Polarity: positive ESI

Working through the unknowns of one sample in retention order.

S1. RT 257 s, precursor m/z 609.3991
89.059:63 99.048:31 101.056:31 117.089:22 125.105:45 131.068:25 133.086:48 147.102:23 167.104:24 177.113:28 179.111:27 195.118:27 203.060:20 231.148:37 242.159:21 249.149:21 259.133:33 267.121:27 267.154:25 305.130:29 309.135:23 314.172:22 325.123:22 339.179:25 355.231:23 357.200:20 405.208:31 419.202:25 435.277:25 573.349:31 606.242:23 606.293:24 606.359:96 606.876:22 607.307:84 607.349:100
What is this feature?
Best ion formula, uncertain: C34H57O9+. A better scan would help confirm this.

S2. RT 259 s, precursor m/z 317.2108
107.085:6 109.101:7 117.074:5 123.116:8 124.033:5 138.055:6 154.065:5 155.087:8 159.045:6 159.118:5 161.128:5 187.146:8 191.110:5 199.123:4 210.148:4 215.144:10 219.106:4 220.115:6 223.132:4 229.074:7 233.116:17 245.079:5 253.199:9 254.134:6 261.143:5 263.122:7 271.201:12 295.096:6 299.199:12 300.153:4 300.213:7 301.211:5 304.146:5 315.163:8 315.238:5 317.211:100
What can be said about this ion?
C20H29O3+; most likely C20H28O3 as [M+H]+. No structure assigned.

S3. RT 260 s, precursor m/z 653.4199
89.060:13 103.074:18 109.063:17[C5H10NaO+] 115.075:32[C6H11O2+] 126.088:15 131.066:16 133.082:23 136.123:14 147.101:19[C7H15O3+] 170.040:12 182.096:12[C13H12N+] 210.110:16[C9H17NNaO3+] 211.119:19[C9H15N4O2+] 219.143:15 240.099:15 255.809:13 263.169:18 273.212:15 281.132:17 305.097:13 317.148:17 329.163:14 343.218:13 349.198:18 350.210:13 365.426:15 381.100:17 479.245:13[C21H36N4NaO7+] 495.230:13 501.290:17 535.323:12 633.337:19 634.408:17 645.365:14 650.378:67 651.373:100
Identity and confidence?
Best ion formula, uncertain: C30H58N6NaO8+. This spectrum alone may not be enough to confirm it. Estimated probability 0.67.
Chance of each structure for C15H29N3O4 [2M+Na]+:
CC(C)C(N)C(=O)NC(C(=O)NC(C(=O)O)C(C)C)C(C)C: 0.22
other: 0.78

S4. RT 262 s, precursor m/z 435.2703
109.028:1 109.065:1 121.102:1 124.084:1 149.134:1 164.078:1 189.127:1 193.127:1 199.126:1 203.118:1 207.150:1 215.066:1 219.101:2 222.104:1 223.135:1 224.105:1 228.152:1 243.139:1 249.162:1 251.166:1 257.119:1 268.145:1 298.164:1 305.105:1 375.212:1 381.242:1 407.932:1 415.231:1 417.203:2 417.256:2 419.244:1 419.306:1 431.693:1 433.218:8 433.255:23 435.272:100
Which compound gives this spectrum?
Best ion formula, uncertain: C23H40NaO6+. A better scan would help confirm this.

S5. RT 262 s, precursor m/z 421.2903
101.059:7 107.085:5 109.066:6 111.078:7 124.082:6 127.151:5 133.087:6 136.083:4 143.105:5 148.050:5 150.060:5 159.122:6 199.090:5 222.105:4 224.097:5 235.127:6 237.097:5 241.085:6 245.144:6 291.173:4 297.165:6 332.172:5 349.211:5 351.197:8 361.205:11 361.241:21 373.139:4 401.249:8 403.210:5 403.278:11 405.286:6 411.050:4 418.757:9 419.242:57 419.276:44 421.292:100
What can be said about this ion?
Neutral losses: H2O to 403.278. Small ions: 107.085 C8H11+.

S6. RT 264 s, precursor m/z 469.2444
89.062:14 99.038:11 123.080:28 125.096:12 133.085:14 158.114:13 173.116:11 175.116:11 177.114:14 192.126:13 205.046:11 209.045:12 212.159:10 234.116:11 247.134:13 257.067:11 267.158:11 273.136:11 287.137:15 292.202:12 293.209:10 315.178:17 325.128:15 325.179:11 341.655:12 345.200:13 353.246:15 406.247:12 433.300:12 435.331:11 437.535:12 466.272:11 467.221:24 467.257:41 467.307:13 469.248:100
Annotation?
Small ions: 125.096 C8H13O+, 123.080 C8H11O+.

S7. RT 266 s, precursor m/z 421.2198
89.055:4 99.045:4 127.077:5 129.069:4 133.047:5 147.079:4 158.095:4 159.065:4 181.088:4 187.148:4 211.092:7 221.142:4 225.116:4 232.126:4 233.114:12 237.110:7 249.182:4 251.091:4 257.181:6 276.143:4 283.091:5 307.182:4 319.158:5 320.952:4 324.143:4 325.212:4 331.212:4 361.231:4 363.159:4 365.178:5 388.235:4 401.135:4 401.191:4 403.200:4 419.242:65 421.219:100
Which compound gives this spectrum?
Best ion formula, uncertain: C21H34NaO7+.

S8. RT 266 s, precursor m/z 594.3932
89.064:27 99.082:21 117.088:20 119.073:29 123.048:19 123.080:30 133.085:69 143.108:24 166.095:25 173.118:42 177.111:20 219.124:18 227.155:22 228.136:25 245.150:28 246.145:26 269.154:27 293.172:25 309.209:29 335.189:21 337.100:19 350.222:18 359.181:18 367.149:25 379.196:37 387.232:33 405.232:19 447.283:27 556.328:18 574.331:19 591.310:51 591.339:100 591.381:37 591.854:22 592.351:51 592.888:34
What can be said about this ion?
Small ions: 173.118 C9H17O3+, 123.080 C8H11O+.

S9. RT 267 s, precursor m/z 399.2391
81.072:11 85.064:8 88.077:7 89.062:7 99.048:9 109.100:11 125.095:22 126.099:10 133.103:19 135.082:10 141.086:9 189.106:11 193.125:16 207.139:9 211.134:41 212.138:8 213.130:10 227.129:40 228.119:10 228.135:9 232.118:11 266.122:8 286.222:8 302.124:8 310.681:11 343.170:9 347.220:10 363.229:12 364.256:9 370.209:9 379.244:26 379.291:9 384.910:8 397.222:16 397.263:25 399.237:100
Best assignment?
Best ion formula, uncertain: C21H35O7+. A better scan would help confirm this.

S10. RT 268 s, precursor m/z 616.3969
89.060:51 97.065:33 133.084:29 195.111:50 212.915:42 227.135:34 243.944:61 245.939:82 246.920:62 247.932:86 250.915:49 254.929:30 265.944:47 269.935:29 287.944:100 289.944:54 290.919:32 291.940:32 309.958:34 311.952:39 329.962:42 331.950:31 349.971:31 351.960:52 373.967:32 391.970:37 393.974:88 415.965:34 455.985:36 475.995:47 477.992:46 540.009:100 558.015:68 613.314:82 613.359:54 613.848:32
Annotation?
Small ions: 97.065 C6H9O+, 89.060 C4H9O2+. Commonly read as 89.060 (polyethylene glycol unit), though other structures fit.

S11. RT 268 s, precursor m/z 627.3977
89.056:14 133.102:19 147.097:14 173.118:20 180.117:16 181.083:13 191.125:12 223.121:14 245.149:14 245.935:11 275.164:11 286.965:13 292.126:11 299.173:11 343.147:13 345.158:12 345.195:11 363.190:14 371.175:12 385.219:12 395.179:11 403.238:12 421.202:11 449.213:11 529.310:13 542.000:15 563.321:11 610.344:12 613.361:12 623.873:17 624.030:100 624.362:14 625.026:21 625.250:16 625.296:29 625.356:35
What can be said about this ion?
Small ions: 173.118 C9H17O3+.

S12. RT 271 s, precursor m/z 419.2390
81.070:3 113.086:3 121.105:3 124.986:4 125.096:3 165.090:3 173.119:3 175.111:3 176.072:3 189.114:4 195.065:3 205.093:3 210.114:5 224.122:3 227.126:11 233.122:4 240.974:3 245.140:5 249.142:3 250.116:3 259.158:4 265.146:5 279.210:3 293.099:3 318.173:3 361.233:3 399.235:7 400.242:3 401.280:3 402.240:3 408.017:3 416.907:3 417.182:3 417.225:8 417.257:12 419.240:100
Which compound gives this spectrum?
Small ions: 125.096 C8H13O+, 81.070 C6H9+.

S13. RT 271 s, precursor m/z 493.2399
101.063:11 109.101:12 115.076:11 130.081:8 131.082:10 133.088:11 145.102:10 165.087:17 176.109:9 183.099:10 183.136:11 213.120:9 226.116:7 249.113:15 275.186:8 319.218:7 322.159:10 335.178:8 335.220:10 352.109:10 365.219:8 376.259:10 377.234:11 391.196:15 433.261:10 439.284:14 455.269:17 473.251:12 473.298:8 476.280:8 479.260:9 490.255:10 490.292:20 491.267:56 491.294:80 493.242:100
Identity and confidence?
Best ion formula, uncertain: C24H38NaO9+. This ion alone may not settle the call.

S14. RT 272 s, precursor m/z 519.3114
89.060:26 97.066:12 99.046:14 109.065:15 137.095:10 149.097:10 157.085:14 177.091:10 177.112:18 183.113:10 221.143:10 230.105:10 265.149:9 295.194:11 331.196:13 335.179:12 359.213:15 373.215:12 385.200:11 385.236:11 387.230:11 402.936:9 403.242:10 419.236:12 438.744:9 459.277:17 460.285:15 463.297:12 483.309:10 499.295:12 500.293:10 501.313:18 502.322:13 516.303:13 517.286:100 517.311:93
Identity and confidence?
Small ions: 109.065 C7H9O+, 89.060 C4H9O2+. Commonly read as 89.060 (polyethylene glycol unit), though other structures fit.

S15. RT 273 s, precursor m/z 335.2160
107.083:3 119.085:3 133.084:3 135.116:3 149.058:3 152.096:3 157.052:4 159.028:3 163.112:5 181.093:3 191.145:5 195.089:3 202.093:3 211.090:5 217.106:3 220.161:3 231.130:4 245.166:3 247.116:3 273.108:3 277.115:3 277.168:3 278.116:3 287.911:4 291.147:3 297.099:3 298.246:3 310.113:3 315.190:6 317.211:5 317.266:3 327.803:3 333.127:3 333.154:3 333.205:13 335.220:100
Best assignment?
Small ions: 163.112 C11H15O+, 119.085 C9H11+.

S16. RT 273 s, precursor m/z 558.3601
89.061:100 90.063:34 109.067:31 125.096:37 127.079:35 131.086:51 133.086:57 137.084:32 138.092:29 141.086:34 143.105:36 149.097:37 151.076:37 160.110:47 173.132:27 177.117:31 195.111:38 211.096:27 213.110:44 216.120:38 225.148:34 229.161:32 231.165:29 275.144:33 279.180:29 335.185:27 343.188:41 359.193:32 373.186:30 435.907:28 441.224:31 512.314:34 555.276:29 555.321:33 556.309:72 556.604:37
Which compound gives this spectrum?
Small ions: 173.132 C13H17+, 149.097 C10H13O+, 131.086 C10H11+.
